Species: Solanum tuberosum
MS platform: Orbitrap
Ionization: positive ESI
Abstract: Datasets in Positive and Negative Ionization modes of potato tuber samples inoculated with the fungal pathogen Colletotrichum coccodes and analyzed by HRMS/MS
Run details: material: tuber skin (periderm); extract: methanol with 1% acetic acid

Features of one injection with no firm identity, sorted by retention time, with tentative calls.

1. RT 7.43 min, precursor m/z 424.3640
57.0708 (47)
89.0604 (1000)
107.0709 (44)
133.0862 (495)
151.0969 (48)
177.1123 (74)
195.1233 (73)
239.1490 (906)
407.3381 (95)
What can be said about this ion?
Likely Laureth-5, CCCCCCCCCCCCOCCOCCOCCOCCOCCO or a close isomer (C22H46O6, [M+NH4]+). Likely class: Organooxygen compounds.
Ranked candidates for C22H46O6 [M+NH4]+: 0.49 Laureth-5, CCCCCCCCCCCCOCCOCCOCCOCCOCCO | 0.17 CCCCCCCCCCC(C)OCCOCCOCCOCCOCCO | 0.09 CCCCCCCCCC(CC)OCCOCCOCCOCCOCCO | 0.04 CCCCCCCC(CCCC)OCCOCCOCCOCCOCCO | 0.21 something else
Peaks: 57.0708 = C4H9+ | 107.0709 = C4H11O3+ | 151.0969 = C6H15O4+ | 195.1233 = C8H19O5+ | 239.1490 = C10H23O6+ | 407.3381 = C22H47O6+ (NH3 lost)

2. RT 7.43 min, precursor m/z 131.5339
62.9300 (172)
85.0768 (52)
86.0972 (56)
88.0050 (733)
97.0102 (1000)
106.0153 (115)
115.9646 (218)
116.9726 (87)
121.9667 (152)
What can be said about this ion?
Formula: undetermined. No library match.

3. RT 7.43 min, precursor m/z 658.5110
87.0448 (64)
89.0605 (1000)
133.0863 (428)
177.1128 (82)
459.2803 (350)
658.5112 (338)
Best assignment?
Ion C33H72NO11+, likely [M+NH4]+ of C33H68O11; structure open. Likely class: Organooxygen compounds.
Ranked candidates for C33H68O11 [M+NH4]+: 0.23 C13-Alcohol-10-ethoxylate, CCCCCCCCCCCCCOCCOCCOCCOCCOCCOCCOCCOCCOCCOCCO | 0.20 CCCCCCCCCCCC(C)OCCOCCOCCOCCOCCOCCOCCOCCOCCOCCO | 0.05 CC(C)CCCCCCCCCCOCCOCCOCCOCCOCCOCCOCCOCCOCCOCCO | 0.52 something else
Peaks: 87.0448 = C4H7O2+ | 89.0605 = C4H9O2+ | 133.0863 = C6H13O3+ | 177.1128 = C8H17O4+ | 459.2803 = C20H43O11+ | 658.5112 = C33H72NO11+ (precursor)

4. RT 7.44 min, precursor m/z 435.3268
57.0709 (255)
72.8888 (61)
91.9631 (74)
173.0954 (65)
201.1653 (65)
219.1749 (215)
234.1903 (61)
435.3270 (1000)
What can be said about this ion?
Ion formula probably C30H43O2+.
Ranked candidates for C30H42O2 [M+H]+: 0.17 CC(C)(C)C1=CC(=CC=C2C=C(C(C)(C)C)C(=O)C(C(C)(C)C)=C2)C=C(C(C)(C)C)C1=O | 0.83 something else
Peaks: 57.0709 = C4H9+ | 173.0954 = C12H13O+ | 201.1653 = C15H21+ | 219.1749 = C15H23O+ | 435.3270 = C30H43O2+ (precursor)

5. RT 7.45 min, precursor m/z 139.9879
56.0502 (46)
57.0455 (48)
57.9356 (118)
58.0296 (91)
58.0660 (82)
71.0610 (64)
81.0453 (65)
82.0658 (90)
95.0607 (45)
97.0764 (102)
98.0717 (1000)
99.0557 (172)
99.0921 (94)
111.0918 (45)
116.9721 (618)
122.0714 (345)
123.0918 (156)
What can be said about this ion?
Formula: undetermined. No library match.

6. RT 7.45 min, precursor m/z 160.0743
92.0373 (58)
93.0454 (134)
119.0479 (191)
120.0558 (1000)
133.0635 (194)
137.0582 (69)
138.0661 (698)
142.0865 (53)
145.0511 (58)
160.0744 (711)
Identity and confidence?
Mass differences fit HCN to 133.0635. Formula: undetermined. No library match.

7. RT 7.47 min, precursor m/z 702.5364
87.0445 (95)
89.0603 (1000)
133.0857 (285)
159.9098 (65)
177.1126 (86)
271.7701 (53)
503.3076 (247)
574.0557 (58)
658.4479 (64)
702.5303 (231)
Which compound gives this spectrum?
Ion formula probably C35H76NO12+.
Ranked candidates for C35H72O12 [M+NH4]+: 0.41 CCCCCCCCCCCCCOCCOCCOCCOCCOCCOCCOCCOCCOCCOCCOCCO | 0.59 something else
Peaks: 87.0445 = C4H7O2+ | 89.0603 = C4H9O2+ | 133.0857 = C6H13O3+ | 177.1126 = C8H17O4+ | 503.3076 = C22H47O12+ | 702.5303 = C35H76NO12+ (precursor)

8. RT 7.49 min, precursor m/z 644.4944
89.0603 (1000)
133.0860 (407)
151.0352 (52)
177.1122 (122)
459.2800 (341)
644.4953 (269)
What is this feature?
Ion C32H70NO11+, likely [M+NH4]+ of C32H66O11; structure open. Likely class: Organooxygen compounds.
Ranked candidates for C32H66O11 [M+NH4]+: 0.37 CCCCCCCCCCCCOCCOCCOCCOCCOCCOCCOCCOCCOCCOCCO | 0.06 CC(C)CC(C)CC(CC(C)C)OCCOCCOCCOCCOCCOCCOCCOCCOCCOCCO | 0.04 CCCCCCCCCCC(C)OCCOCCOCCOCCOCCOCCOCCOCCOCCOCCO (in silico) | 0.53 something else
Peaks: 89.0603 = C4H9O2+ | 133.0860 = C6H13O3+ | 177.1122 = C8H17O4+ | 459.2800 = C20H43O11+ | 644.4953 = C32H70NO11+ (precursor)

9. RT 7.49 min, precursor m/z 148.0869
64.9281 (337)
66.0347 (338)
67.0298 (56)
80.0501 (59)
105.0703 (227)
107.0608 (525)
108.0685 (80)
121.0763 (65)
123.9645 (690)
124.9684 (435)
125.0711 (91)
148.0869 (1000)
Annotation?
Ion formula C8H10N3+; adduct and structure open.

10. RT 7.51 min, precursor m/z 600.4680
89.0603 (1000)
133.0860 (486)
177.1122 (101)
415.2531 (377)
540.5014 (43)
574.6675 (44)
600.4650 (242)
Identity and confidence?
Likely Polidocanol, CCCCCCCCCCCCOCCOCCOCCOCCOCCOCCOCCOCCOCCO or a close isomer (C30H62O10, [M+NH4]+). Likely class: Organooxygen compounds.
Ranked candidates for C30H62O10 [M+NH4]+: 0.84 Polidocanol, CCCCCCCCCCCCOCCOCCOCCOCCOCCOCCOCCOCCOCCO | 0.16 something else
Peaks: 89.0603 = C4H9O2+ | 133.0860 = C6H13O3+ | 177.1122 = C8H17O4+ | 415.2531 = C18H39O10+ | 600.4650 = C30H66NO10+ (precursor)

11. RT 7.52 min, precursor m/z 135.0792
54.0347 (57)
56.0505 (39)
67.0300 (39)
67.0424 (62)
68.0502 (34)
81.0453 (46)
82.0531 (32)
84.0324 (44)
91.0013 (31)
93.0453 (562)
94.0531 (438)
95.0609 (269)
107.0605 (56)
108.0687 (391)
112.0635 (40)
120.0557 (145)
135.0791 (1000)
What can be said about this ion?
Mass differences fit HCN to 108.0687. Low-mass fragments fit 120.0557 C6H6N3+, 107.0605 C6H7N2+, 95.0609 C5H7N2+, 81.0453 C4H5N2+, 68.0502 C4H6N+, 67.0300 C3H3N2+, 56.0505 C3H6N+. Formula: undetermined. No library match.

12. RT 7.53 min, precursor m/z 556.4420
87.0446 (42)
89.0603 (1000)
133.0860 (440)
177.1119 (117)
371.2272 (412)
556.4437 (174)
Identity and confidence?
Likely Octaethylene glycol monododecyl ether, CCCCCCCCCCCCOCCOCCOCCOCCOCCOCCOCCOCCO or a close isomer (C28H58O9, [M+NH4]+). Likely class: Organooxygen compounds.
Ranked candidates for C28H58O9 [M+NH4]+: 0.74 Octaethylene glycol monododecyl ether, CCCCCCCCCCCCOCCOCCOCCOCCOCCOCCOCCOCCO | 0.26 something else
Peaks: 87.0446 = C4H7O2+ | 89.0603 = C4H9O2+ | 133.0860 = C6H13O3+ | 177.1119 = C8H17O4+ | 371.2272 = C16H35O9+ | 556.4437 = C28H62NO9+ (precursor)

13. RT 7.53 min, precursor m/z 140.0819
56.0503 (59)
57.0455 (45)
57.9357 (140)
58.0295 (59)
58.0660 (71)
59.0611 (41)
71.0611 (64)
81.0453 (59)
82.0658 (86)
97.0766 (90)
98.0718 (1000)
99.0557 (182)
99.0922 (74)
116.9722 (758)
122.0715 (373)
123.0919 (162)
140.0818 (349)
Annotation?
Ion C6H10N3O+, likely [M+H]+ of C6H9N3O; structure open.
Peaks: 56.0503 = C3H6N+ (C3H4N2O lost) | 57.0455 = C2H5N2+ (C4H5NO lost) | 58.0295 = C2H4NO+ (C4H6N2 lost) | 58.0660 = C3H8N+ (C3H2N2O lost) | 59.0611 = C2H7N2+ (C4H3NO lost) | 71.0611 = C3H7N2+ (C3H3NO lost) | 81.0453 = C4H5N2+ (C2H5NO lost) | 82.0658 = C5H8N+ (CH2N2O lost) | 97.0766 = C5H9N2+ (HNCO lost) | 98.0718 = C4H8N3+ (C2H2O lost) | 99.0557 = C4H7N2O+ (C2H3N lost) | 122.0715 = C6H8N3+ (H2O lost) | 140.0818 = C6H10N3O+ (precursor)

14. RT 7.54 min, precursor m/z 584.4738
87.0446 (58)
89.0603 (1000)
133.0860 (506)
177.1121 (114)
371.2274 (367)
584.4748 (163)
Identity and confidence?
Tentatively CCCCCCCCCCCCCCOCCOCCOCCOCCOCCOCCOCCOCCO or a related isomer (C30H62O9, [M+NH4]+). Likely class: Organooxygen compounds.
Ranked candidates for C30H62O9 [M+NH4]+: 0.60 CCCCCCCCCCCCCCOCCOCCOCCOCCOCCOCCOCCOCCO | 0.40 something else
Peaks: 87.0446 = C4H7O2+ | 89.0603 = C4H9O2+ | 133.0860 = C6H13O3+ | 177.1121 = C8H17O4+ | 371.2274 = C16H35O9+ | 584.4748 = C30H66NO9+ (precursor)

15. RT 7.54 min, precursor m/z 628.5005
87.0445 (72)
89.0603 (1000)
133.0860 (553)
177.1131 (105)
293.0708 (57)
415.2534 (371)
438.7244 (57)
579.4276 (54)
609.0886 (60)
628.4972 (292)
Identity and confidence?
Tentatively CCCCCCCCCCCCCCOCCOCCOCCOCCOCCOCCOCCOCCOCCO or a related isomer (C32H66O10, [M+NH4]+). Likely class: Organooxygen compounds.
Ranked candidates for C32H66O10 [M+NH4]+: 0.65 CCCCCCCCCCCCCCOCCOCCOCCOCCOCCOCCOCCOCCOCCO | 0.35 something else
Peaks: 87.0445 = C4H7O2+ | 89.0603 = C4H9O2+ | 133.0860 = C6H13O3+ | 177.1131 = C8H17O4+ | 415.2534 = C18H39O10+ | 628.4972 = C32H70NO10+ (precursor)

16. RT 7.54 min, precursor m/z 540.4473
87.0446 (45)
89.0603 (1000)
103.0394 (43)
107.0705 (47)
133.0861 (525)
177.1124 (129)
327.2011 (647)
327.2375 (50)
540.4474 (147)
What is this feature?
Tentatively CCCCCCCCCCCCCCOCCOCCOCCOCCOCCOCCOCCO or a related isomer (C28H58O8, [M+NH4]+). Likely class: Organooxygen compounds.
Ranked candidates for C28H58O8 [M+NH4]+: 0.61 CCCCCCCCCCCCCCOCCOCCOCCOCCOCCOCCOCCO | 0.39 something else
Peaks: 87.0446 = C4H7O2+ | 103.0394 = C4H7O3+ | 107.0705 = C4H11O3+ | 327.2011 = C14H31O8+ | 540.4474 = C28H62NO8+ (precursor)

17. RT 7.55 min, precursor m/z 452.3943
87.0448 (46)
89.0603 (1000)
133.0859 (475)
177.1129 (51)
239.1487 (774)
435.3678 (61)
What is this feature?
Likely CCCCCCCCCCCCCCOCCOCCOCCOCCOCCO or a close isomer (C24H50O6, [M+NH4]+). Likely class: Organooxygen compounds.
Ranked candidates for C24H50O6 [M+NH4]+: 0.75 CCCCCCCCCCCCCCOCCOCCOCCOCCOCCO | 0.25 something else
Peaks: 87.0448 = C4H7O2+ | 239.1487 = C10H23O6+ | 435.3678 = C24H51O6+ (NH3 lost)

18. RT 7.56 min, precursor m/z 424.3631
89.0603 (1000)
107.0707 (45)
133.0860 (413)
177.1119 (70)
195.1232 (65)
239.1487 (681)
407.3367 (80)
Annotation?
Likely Laureth-5, CCCCCCCCCCCCOCCOCCOCCOCCOCCO or a close isomer (C22H46O6, [M+NH4]+). Likely class: Organooxygen compounds.
Ranked candidates for C22H46O6 [M+NH4]+: 0.49 Laureth-5, CCCCCCCCCCCCOCCOCCOCCOCCOCCO | 0.17 CCCCCCCCCCC(C)OCCOCCOCCOCCOCCO | 0.09 CCCCCCCCCC(CC)OCCOCCOCCOCCOCCO | 0.04 CCCCCCCC(CCCC)OCCOCCOCCOCCOCCO | 0.21 something else
Peaks: 107.0707 = C4H11O3+ | 195.1232 = C8H19O5+ | 239.1487 = C10H23O6+ | 407.3367 = C22H47O6+ (NH3 lost)

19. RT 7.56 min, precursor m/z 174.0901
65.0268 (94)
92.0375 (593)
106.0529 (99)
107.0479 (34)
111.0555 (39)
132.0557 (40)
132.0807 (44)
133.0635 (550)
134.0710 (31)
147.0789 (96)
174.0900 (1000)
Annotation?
Mass differences fit HCN to 147.0789. Low-mass fragments fit 134.0710 C7H8N3+, 132.0807 C9H10N+, 132.0557 C7H6N3+. Formula: undetermined. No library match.
